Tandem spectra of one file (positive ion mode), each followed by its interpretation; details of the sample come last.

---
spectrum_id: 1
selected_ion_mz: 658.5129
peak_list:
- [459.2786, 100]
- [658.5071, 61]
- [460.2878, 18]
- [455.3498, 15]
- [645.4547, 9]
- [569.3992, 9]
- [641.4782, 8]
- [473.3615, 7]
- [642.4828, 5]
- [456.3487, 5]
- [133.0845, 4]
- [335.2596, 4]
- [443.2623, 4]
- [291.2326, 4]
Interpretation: Best ion formula, uncertain: C33H72NO11+. The call may need more than this one scan. Confidence 0.67. Retention 27.9 min.
Ranked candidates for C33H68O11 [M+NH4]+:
- C13-Alcohol-10-ethoxylate, CCCCCCCCCCCCCOCCOCCOCCOCCOCCOCCOCCOCCOCCOCCO: 26%
- CC(C)CCCCCCCCCCOCCOCCOCCOCCOCCOCCOCCOCCOCCOCCO: 7%
- none of these: 67%
Peaks:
- m/z 335.2596 C21H35O3+
- m/z 459.2786 C20H43O11+ loss of C13H29N
- m/z 642.4828 C32H68NO11+ loss of CH4
- m/z 658.5071 precursor

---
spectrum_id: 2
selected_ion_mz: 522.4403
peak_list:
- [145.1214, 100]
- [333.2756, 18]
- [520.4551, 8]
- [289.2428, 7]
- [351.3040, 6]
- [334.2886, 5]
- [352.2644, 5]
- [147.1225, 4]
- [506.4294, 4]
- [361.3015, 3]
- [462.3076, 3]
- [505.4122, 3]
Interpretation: [M+NH4]+ of C28H56O7; best candidate, uncertain: 1,6,11,16,21,26,31-heptaoxacyclopentatriacontane, C1CCOCCCCOCCCCOCCCCOCCCCOCCCCOCCCCOC1. A better scan would help confirm this. Confidence 0.54. Retention 29.4 min.
Ranked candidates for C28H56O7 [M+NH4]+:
- 1,6,11,16,21,26,31-heptaoxacyclopentatriacontane, C1CCOCCCCOCCCCOCCCCOCCCCOCCCCOCCCCOC1: 54%
- none of these: 46%
Peaks:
- m/z 145.1214 C8H17O2+

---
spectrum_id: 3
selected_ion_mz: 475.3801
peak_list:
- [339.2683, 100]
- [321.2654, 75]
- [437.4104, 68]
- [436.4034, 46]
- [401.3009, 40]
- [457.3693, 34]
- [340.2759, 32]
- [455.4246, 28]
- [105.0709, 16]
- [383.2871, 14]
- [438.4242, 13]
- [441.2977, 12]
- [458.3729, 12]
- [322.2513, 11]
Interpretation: Best ion formula, uncertain: C30H51O4+. Much of the strong signal is not assigned to this ion. Retention 29.1 min.

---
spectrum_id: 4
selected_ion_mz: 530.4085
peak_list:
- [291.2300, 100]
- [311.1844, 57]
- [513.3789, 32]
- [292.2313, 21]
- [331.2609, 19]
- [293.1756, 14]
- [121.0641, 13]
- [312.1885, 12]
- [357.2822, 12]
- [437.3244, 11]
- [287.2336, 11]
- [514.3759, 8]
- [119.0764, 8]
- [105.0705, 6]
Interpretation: Best ion formula, uncertain: C29H56NO7+. Confidence 0.78. Retention 28.2 min.
Peaks:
- m/z 105.0705 C8H9+
- m/z 121.0641 C8H9O+
- m/z 291.2300 C19H31O2+
- m/z 437.3244 C26H45O5+ loss of C3H11NO2
- m/z 513.3789 C29H53O7+ loss of NH3
- m/z 514.3759 C28H52NO7+ loss of CH4

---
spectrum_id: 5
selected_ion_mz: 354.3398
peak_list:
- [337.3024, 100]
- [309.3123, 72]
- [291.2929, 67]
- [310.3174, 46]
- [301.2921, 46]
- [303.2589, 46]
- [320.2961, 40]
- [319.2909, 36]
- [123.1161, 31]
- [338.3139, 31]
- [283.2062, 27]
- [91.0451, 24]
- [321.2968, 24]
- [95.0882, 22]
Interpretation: Best ion formula, uncertain: C22H44NO2+. Much of the strong signal is not assigned to this ion. Retention 29.1 min.

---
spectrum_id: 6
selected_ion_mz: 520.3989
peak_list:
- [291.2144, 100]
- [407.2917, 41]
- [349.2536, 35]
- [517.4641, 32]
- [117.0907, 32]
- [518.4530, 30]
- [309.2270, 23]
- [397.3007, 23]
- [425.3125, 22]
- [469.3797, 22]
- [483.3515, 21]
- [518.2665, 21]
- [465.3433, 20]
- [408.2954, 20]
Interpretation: Unknown. Retention 27.9 min.

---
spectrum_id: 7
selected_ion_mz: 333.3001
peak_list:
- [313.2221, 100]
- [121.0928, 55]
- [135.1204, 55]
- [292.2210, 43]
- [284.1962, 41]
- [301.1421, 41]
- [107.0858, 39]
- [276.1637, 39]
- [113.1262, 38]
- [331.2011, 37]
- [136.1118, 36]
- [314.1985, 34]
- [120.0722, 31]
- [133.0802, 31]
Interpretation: Small ions: 136.1118 C9H14N+, 107.0858 C8H11+. Retention 29.2 min.

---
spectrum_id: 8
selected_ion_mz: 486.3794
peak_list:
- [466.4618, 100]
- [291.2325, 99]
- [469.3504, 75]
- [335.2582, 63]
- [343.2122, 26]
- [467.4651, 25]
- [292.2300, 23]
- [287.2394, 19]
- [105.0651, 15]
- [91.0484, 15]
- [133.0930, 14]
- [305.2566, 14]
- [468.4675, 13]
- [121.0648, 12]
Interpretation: Losses from the precursor: NH3 to 469.3504. Small ions: 105.0651 C3H9N2O2+. Retention 28.4 min.

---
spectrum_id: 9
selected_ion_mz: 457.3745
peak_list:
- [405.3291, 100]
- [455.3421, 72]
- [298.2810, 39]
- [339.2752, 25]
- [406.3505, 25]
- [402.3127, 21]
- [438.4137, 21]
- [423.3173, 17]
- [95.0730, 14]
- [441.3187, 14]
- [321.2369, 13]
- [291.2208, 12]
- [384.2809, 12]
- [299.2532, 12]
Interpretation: Not annotated. Retention 29.1 min.

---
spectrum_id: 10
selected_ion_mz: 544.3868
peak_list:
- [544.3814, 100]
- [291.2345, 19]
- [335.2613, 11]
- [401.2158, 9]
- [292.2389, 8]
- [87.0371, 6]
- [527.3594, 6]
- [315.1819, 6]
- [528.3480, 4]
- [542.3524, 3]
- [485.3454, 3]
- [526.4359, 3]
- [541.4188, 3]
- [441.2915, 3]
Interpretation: Losses from the precursor: NH3 to 527.3594. Retention 28.3 min.

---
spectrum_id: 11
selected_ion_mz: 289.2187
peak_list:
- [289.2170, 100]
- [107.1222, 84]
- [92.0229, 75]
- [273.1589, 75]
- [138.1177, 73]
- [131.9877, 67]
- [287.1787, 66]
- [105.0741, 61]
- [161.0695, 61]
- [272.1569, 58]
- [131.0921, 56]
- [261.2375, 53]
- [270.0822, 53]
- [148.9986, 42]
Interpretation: Best ion formula, uncertain: C19H29O2+. Another ion of the same compound would help confirm this. Much of the strong signal is not assigned to this ion. Retention 29.0 min.

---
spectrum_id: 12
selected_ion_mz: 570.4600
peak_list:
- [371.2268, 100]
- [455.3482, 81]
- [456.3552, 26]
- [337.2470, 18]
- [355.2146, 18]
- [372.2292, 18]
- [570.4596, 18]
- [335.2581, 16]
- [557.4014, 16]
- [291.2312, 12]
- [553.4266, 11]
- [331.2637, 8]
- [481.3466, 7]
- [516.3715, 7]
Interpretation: Best ion formula, uncertain: C29H64NO9+. A better scan would help confirm this. Retention 28.2 min.

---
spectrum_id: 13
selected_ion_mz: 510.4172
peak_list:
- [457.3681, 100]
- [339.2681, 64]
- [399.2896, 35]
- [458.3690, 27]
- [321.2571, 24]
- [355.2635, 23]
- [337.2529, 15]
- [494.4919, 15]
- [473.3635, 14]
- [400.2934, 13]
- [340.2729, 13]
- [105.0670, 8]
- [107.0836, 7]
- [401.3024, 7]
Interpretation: C30H56NO5+; most likely C30H52O5 as [M+NH4]+. No structure assigned. Much of the strong signal is not assigned to this ion. Retention 29.5 min.

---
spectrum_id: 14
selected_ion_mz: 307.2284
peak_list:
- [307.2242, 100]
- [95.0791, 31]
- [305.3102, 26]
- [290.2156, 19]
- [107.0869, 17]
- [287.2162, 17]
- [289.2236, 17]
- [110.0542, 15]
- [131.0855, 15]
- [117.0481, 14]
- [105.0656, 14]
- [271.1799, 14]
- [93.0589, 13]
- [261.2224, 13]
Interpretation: Losses from the precursor: CH2O2 to 261.2224. Small ions: 131.0855 C10H11+, 107.0869 C8H11+, 105.0656 C3H9N2O2+. Retention 28.9 min.

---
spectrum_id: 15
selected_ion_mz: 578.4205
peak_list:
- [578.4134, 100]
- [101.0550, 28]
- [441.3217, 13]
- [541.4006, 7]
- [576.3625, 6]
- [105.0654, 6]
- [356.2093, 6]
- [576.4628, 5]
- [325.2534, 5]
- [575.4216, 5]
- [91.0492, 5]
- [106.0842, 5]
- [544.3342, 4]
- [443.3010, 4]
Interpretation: Small ions: 105.0654 C3H9N2O2+. Retention 28.8 min.

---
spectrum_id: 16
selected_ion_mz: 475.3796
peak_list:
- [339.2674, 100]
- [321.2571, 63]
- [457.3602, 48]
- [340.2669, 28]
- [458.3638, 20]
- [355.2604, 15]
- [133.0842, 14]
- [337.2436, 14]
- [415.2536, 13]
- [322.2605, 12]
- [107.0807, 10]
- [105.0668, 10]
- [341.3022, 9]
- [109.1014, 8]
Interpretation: Small ions: 109.1014 C8H13+, 107.0807 C3H11N2O2+. Retention 29.5 min.

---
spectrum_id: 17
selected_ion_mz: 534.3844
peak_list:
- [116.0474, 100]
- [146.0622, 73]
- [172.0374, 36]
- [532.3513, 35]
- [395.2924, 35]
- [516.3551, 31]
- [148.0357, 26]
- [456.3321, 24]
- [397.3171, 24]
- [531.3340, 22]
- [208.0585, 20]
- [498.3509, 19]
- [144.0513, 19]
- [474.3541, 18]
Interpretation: No annotation. Retention 27.9 min.

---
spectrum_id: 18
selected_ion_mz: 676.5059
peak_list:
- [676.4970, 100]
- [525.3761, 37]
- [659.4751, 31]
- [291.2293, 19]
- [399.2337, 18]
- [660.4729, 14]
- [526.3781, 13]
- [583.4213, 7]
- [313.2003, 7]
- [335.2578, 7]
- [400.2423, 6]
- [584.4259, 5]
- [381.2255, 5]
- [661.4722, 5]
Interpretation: Best ion formula, uncertain: C36H70NO10+. Retention 28.7 min.

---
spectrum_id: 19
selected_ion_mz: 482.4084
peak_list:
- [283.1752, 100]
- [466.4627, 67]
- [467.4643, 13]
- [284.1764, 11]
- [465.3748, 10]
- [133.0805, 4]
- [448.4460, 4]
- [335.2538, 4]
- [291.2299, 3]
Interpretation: Composition C25H56NO7+; not identified further. A better scan would help confirm this. Retention 28.4 min.

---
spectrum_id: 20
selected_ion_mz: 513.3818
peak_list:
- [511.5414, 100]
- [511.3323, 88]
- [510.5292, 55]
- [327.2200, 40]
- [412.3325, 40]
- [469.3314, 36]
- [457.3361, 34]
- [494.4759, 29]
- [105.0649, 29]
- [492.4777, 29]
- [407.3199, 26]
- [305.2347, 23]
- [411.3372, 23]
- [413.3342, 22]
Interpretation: Best ion formula, uncertain: C29H53O7+. Another ion of the same compound would help confirm this. Much of the strong signal is not assigned to this ion. Retention 28.2 min.

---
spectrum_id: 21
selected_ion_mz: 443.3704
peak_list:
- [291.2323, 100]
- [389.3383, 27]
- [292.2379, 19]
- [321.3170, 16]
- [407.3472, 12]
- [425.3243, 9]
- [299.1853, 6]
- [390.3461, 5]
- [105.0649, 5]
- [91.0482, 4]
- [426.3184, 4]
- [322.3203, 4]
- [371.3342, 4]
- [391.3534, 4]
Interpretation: Losses from the precursor: 2 H2O to 407.3472, 3 H2O to 389.3383. Retention 28.7 min.

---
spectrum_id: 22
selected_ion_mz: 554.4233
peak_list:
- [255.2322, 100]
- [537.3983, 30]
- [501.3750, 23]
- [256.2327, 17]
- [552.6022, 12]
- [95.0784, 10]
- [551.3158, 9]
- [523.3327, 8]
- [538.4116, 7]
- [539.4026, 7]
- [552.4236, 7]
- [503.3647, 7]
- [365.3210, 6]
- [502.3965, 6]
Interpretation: Formula candidates: C30H56N3O6+ (score 0.11, explains 52%). Retention 28.5 min.

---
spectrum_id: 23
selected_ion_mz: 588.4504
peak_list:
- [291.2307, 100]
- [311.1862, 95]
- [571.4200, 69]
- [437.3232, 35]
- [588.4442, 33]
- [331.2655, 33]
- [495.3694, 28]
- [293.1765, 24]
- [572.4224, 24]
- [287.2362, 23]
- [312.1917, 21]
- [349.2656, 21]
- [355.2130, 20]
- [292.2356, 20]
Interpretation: C32H62NO8+; most likely C32H58O8 as [M+NH4]+. No structure assigned. Confidence 0.78. Retention 29.0 min.
Peaks:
- m/z 287.2362 C20H31O+
- m/z 291.2307 C19H31O2+
- m/z 293.1765 C17H25O4+
- m/z 311.1862 C17H27O5+
- m/z 495.3694 C29H51O6+ loss of C3H11NO2
- m/z 571.4200 C32H59O8+ loss of NH3
- m/z 588.4442 precursor

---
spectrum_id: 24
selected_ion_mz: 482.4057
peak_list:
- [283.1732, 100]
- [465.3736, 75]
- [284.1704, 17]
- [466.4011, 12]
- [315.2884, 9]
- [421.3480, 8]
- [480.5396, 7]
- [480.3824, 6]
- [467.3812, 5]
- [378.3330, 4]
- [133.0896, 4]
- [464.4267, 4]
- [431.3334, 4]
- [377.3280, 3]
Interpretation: Formula candidates: C29H56NO2S+ (score 0.61, explains 57%). The first would be C29H55NO2S as [M+H]+. Assuming C29H56NO2S+: assigned ions: 465.3736 C29H53O2S+, 421.3480 C27H49OS+, 284.1704 C15H26NO2S+, 283.1732 C16H27O2S+. Retention 29.1 min.

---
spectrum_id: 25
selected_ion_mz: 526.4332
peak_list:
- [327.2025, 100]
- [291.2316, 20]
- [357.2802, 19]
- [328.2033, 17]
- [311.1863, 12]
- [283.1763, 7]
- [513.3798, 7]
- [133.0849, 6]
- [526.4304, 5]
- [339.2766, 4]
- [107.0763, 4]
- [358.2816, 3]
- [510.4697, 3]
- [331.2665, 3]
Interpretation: Best ion formula, uncertain: C27H60NO8+. A better scan would help confirm this. Confidence 0.81. Retention 28.2 min.
Peaks:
- m/z 283.1763 C12H27O7+
- m/z 327.2025 C14H31O8+ loss of C13H29N
- m/z 526.4304 precursor

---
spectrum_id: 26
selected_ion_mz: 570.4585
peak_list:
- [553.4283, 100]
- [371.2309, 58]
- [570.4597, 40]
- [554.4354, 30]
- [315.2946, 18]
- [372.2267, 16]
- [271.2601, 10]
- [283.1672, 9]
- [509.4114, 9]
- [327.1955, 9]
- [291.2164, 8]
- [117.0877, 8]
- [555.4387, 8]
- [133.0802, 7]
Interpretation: C29H64NO9+; most likely C29H60O9 as [M+NH4]+. No structure assigned. Confidence 0.77. Retention 28.8 min.
Ranked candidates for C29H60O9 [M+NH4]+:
- CCCCCCCCCCCCCOCCOCCOCCOCCOCCOCCOCCOCCO: 24%
- none of these: 76%
Peaks:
- m/z 291.2164 C15H31O5+
- m/z 371.2309 C16H35O9+ loss of C13H29N
- m/z 553.4283 C29H61O9+ loss of NH3
- m/z 570.4597 precursor

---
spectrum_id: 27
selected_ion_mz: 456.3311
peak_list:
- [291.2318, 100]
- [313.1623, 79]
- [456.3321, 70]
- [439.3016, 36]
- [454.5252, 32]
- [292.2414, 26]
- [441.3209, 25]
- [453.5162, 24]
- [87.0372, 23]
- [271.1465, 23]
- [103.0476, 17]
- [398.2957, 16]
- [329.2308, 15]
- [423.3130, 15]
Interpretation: Losses from the precursor: NH3 to 439.3016. Retention 28.7 min.

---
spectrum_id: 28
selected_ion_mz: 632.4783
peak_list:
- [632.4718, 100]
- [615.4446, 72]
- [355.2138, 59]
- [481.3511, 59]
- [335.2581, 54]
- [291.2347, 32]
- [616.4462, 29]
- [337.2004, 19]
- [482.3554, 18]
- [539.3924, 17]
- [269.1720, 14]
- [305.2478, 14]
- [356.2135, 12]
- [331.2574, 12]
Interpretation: Best ion formula, uncertain: C34H66NO9+. Retention 28.9 min.

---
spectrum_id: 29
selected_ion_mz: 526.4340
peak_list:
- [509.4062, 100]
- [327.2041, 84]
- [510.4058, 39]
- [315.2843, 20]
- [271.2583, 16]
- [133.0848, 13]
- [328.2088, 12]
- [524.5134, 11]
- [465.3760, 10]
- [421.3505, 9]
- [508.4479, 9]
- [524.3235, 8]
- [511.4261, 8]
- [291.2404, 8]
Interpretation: C27H60NO8+; most likely C27H56O8 as [M+NH4]+. No structure assigned. Confidence 0.81. Retention 28.9 min.
Ranked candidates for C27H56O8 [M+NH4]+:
- CCCCCCCCCCCCCOCCOCCOCCOCCOCCOCCOCCO: 23%
- CC(C)CCCCCCCCCCOCCOCCOCCOCCOCCOCCOCCO: 8%
- none of these: 69%
Peaks:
- m/z 327.2041 C14H31O8+ loss of C13H29N
- m/z 421.3505 C23H49O6+ loss of C4H11NO2
- m/z 465.3760 C25H53O7+ loss of C2H7NO
- m/z 509.4062 C27H57O8+ loss of NH3

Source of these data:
Species: Bacillus velezensis
Instrument: micrOTOF-Q II
Preparation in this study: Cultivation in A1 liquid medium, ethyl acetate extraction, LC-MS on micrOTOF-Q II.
Sample metadata: extract: ethyl acetate; material: culture extract; medium: A1 liquid medium
Dataset: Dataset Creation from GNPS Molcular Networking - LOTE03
